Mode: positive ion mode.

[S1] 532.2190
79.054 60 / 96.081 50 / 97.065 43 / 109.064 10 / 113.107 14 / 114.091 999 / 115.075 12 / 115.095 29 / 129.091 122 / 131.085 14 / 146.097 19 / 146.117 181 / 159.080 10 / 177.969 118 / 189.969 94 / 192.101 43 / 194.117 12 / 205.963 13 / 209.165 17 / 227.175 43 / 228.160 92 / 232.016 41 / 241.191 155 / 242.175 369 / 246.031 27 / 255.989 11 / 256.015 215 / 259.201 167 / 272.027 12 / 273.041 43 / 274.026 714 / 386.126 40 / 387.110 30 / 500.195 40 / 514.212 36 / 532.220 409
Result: Low-mass fragments fit 146.117 C7H16NO2+, 129.091 C7H13O2+, 114.091 C6H12NO+, 96.081 C6H10N+, 79.054 C6H7+. No formula scored well. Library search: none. It comes off at 4.7 min.

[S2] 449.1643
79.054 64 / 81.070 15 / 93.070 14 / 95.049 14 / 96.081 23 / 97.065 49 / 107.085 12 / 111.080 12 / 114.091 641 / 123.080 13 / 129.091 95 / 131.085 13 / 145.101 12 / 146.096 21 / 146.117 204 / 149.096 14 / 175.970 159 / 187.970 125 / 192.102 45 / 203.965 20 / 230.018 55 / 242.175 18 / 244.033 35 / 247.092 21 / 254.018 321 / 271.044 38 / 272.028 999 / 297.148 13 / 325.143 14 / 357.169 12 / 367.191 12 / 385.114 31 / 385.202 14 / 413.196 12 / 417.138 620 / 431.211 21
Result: Losses from the precursor: CH4O to 417.138. Low-mass fragments fit 146.117 C7H16NO2+, 114.091 C6H12NO+, 79.054 C6H7+. No formula scored well. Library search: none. It comes off at 4.7 min.

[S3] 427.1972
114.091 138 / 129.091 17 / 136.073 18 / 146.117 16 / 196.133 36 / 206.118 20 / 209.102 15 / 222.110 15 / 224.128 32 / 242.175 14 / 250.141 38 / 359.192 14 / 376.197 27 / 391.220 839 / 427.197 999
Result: Losses from the precursor: HCl to 391.220. Low-mass fragments fit 114.091 C6H12NO+. No formula scored well. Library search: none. It comes off at 4.6 min.

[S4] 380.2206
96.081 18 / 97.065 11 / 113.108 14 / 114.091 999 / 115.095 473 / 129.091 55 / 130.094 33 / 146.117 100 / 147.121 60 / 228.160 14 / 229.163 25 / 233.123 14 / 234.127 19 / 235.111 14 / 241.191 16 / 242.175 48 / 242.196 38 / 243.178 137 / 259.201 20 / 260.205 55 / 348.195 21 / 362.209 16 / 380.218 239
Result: Low-mass fragments fit 146.117 C7H16NO2+, 129.091 C7H13O2+, 114.091 C6H12NO+. No formula scored well. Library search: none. It comes off at 4.6 min.

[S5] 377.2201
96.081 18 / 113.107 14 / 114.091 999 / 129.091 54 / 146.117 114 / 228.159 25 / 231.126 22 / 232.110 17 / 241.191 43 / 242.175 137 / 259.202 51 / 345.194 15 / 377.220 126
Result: Low-mass fragments fit 146.117 C7H16NO2+, 129.091 C7H13O2+, 114.091 C6H12NO+. Ranked ion formulas (unconfirmed): C17H34N2O5P+ (score 0.18, explains 100%). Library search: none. It comes off at 4.6 min.

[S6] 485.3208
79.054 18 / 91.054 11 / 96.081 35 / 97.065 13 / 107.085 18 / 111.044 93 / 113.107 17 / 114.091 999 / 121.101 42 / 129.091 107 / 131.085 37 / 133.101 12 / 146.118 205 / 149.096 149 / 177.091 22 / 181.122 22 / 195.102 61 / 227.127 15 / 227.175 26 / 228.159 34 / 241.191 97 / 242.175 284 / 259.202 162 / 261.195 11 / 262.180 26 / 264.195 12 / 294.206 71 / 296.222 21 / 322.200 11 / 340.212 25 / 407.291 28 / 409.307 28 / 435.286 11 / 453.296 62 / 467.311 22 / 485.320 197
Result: Low-mass fragments fit 149.096 C10H13O+, 146.118 C7H16NO2+, 129.091 C7H13O2+, 114.091 C6H12NO+, 111.044 C6H7O2+. Ranked ion formulas (unconfirmed): C25H45N2O7+ (score 0.43, explains 100%). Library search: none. It comes off at 4.7 min.

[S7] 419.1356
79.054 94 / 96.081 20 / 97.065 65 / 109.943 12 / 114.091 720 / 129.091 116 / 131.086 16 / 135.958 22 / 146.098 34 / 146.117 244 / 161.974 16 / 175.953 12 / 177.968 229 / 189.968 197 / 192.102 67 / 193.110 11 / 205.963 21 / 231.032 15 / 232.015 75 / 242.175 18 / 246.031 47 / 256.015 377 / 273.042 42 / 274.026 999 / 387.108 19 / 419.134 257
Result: Low-mass fragments fit 114.091 C6H12NO+, 97.065 C6H9O+, 79.054 C6H7+. No formula scored well. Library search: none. It comes off at 4.7 min.

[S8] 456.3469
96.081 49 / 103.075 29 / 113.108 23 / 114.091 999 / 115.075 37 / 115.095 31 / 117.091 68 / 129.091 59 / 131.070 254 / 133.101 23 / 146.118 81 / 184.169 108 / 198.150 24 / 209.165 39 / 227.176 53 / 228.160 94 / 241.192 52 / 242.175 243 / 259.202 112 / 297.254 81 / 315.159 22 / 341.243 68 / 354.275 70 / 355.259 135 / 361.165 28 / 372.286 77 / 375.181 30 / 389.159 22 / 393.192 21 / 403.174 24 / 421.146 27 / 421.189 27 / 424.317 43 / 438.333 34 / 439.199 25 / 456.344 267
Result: Ranked ion formulas (unconfirmed): C29H46NO3+ (score 0.84, explains 59%). If right, neutral C29H45NO3, [M+H]+. Under C29H46NO3+: fragment formulas: 242.175 C13H24NO3+, 228.160 C12H22NO3+, 184.169 C11H22NO+, 146.118 C7H16NO2+, 131.070 C6H11O3+, 129.091 C7H13O2+, 117.091 C6H13O2+, 114.091 C6H12NO+, 96.081 C6H10N+. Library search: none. It comes off at 4.7 min.

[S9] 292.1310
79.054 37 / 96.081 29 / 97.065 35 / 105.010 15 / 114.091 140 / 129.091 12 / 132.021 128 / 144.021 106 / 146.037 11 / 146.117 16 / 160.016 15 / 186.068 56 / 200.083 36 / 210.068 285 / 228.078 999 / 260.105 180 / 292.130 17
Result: Losses from the precursor: CH4O to 260.105. Ranked ion formulas (unconfirmed): C12H23NO5P+ (score 0.58, explains 100%). If right, neutral C12H22NO5P, [M+H]+. Under C12H23NO5P+: fragment formulas: 260.105 C11H19NO4P+, 228.078 C10H15NO3P+, 114.091 C6H12NO+. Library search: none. It comes off at 4.8 min.

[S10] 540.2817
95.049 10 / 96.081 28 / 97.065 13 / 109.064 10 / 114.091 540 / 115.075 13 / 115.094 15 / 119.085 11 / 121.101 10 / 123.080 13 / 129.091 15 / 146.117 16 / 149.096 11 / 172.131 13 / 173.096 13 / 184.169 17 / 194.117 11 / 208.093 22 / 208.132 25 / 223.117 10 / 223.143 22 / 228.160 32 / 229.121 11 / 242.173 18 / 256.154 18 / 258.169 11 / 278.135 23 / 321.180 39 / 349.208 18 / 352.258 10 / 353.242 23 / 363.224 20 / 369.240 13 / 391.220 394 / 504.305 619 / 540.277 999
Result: Losses from the precursor: HCl to 504.305. Low-mass fragments fit 114.091 C6H12NO+. No formula scored well. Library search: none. It comes off at 4.8 min.

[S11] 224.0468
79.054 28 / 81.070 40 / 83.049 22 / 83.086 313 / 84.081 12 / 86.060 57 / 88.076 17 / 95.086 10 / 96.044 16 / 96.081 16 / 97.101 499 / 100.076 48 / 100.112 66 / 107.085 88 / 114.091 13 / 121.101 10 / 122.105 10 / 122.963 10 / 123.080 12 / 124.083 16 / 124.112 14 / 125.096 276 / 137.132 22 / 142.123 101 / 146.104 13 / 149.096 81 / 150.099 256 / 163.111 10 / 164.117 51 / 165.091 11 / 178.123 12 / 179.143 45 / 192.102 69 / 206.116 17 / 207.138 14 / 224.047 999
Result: Low-mass fragments fit 107.085 C8H11+, 86.060 C4H8NO+, 81.070 C6H9+, 79.054 C6H7+. No formula scored well. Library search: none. It comes off at 4.7 min.

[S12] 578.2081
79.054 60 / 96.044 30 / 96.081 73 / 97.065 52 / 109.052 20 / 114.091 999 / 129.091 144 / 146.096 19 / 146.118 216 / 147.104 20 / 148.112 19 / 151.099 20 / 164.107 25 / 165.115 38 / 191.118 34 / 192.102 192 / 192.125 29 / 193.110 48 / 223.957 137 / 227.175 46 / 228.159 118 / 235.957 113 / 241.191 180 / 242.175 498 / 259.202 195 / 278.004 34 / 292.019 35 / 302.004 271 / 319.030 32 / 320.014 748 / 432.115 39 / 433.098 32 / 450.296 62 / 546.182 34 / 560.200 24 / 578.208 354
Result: Low-mass fragments fit 146.118 C7H16NO2+, 129.091 C7H13O2+, 114.091 C6H12NO+, 97.065 C6H9O+, 96.081 C6H10N+, 79.054 C6H7+. No formula scored well. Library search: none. It comes off at 4.8 min.

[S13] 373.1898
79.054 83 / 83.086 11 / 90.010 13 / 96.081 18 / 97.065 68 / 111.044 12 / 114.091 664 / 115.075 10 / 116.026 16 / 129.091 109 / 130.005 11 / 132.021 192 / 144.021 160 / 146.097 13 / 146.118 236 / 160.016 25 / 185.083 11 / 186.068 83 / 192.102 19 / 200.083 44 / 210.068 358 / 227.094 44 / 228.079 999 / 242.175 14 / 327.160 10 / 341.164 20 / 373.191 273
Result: Low-mass fragments fit 146.118 C7H16NO2+, 129.091 C7H13O2+, 114.091 C6H12NO+, 97.065 C6H9O+, 79.054 C6H7+. No formula scored well. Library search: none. It comes off at 4.6 min.

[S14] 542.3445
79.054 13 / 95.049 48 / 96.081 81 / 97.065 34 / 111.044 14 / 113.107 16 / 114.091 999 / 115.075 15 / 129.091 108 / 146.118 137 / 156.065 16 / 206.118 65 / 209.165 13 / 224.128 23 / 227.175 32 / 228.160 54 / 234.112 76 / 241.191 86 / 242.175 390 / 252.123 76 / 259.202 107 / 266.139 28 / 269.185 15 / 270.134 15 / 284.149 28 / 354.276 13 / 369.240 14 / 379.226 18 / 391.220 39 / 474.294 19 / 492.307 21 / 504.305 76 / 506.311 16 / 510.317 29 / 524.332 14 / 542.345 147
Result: Tentative composition C27H48N3O8+. It comes off at 4.8 min.
Assigned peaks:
- 95.049 C6H7O+
- 96.081 C6H10N+
- 114.091 C6H12NO+
- 129.091 C7H13O2+
- 146.118 C7H16NO2+
- 206.118 C12H16NO2+
- 228.160 C12H22NO3+
- 234.112 C13H16NO3+
- 241.191 C13H25N2O2+
- 242.175 C13H24NO3+
- 252.123 C13H18NO4+
- 259.202 C13H27N2O3+
- 542.345 precursor

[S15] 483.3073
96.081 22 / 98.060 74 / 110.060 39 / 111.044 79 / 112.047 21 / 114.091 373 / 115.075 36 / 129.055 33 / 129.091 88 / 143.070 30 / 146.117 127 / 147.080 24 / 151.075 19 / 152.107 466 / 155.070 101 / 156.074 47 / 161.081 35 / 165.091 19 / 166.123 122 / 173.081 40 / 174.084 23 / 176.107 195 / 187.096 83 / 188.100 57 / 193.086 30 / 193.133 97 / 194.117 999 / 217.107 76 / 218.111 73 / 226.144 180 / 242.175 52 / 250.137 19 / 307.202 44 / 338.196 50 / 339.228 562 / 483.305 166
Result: Ranked ion formulas (unconfirmed): C25H43N2O7+ (score 0.56, explains 91%). If right, neutral C25H42N2O7, [M+H]+. Under C25H43N2O7+: main product ions: 339.228 C18H31N2O4+, 338.196 C18H28NO5+, 307.202 C17H27N2O3+, 242.175 C13H24NO3+, 226.144 C12H20NO3+, 217.107 C10H17O5+, 194.117 C11H16NO2+, 193.133 C11H17N2O+, 187.096 C9H15O4+, 176.107 C11H14NO+, 173.081 C8H13O4+, 166.123 C10H16NO+, 155.070 C8H11O3+, 152.107 C9H14NO+, 146.117 C7H16NO2+, 129.091 C7H13O2+, 114.091 C6H12NO+, 111.044 C6H7O2+, 98.060 C5H8NO+. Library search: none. It comes off at 4.7 min.

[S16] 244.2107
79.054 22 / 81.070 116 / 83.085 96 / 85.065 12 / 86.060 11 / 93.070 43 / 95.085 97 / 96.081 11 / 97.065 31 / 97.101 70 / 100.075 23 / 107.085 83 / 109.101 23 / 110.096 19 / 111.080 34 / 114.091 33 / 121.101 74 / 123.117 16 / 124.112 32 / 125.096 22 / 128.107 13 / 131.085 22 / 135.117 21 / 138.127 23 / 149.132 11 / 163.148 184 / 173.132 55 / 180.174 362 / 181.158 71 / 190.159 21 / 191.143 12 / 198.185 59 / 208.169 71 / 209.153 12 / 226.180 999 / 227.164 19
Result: Low-mass fragments fit 97.101 C7H13+, 83.085 C6H11+. No formula scored well. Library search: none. It comes off at 4.7 min.

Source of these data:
Source given for the study: environmental samples
Acquired on: Q Exactive
Study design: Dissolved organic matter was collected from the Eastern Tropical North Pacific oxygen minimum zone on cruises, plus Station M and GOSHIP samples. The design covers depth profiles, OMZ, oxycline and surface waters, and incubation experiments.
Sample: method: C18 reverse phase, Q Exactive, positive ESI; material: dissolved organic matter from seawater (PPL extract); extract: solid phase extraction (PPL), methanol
Title: Lab ETNP 2017 and 2018
